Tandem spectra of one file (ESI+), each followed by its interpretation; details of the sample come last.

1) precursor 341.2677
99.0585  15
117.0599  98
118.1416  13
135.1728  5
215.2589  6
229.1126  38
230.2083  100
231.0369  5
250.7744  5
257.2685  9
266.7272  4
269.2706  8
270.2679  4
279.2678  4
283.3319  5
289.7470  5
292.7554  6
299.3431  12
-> Tentative composition C20H37O4+. This ion alone may not settle the call. Much of the strong signal is not assigned to this ion. Elutes at 29.5 min.

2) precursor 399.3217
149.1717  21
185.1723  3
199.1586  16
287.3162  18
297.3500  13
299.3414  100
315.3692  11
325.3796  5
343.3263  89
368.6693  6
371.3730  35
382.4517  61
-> Tentative composition C27H43O2+. A better scan would help confirm this. Much of the strong signal is not assigned to this ion. Elutes at 29.5 min.

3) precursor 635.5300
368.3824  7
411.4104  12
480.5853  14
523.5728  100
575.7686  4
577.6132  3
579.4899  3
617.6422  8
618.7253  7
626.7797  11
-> Likely inorganic or metal-containing ion. A better scan would help confirm this. (p = 0.77). Elutes at 29.6 min.

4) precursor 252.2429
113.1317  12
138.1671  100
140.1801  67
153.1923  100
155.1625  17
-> The ion is C15H30N3+. A better scan would help confirm this. Much of the strong signal is not assigned to this ion. Elutes at 29.6 min.

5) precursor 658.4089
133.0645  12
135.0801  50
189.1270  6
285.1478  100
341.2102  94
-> Ion C41H56NO6+, likely [M+NH4]+ of C41H52O6; structure open. Likely class: Benzene and substituted derivatives. (p = 0.87). Elutes at 29.6 min.
Possible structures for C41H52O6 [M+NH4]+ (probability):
- CC(C)(C)c1ccc(OCC(O)COc2ccc(C(C)(C)c3ccc(OCC(O)COc4ccc(C(C)(C)C)cc4)cc3)cc2)cc1 (in silico) 0.22
- not listed 0.78
Peaks:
- 133.0645 = C9H9O+
- 135.0801 = C9H11O+
- 189.1270 = C13H17O+
- 285.1478 = C18H21O3+
- 341.2102 = C22H29O3+

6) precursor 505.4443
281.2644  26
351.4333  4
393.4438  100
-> Ranked ion formulas (unconfirmed): C29H61O6+, score 0.38. Elutes at 29.6 min.

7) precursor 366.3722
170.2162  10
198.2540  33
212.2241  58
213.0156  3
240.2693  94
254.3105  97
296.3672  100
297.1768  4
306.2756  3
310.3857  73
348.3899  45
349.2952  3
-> The ion is C24H48NO+. A better scan would help confirm this. Much of the strong signal is not assigned to this ion. Elutes at 29.6 min.

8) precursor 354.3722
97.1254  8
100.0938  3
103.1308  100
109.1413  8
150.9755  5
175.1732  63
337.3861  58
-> Tentative composition C23H48NO+. A better scan would help confirm this. Much of the strong signal is not assigned to this ion. Elutes at 29.7 min.

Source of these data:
Source: Homo sapiens
Instrument: LTQ Orbitrap Velos
Treatment: icMERS-CoV infection
Method: lipidomics LC-MS/MS positive mode, HSS T3 column, LTQ Orbitrap Velos
Time: 12 h
Material: primary human airway epithelial cells
Study: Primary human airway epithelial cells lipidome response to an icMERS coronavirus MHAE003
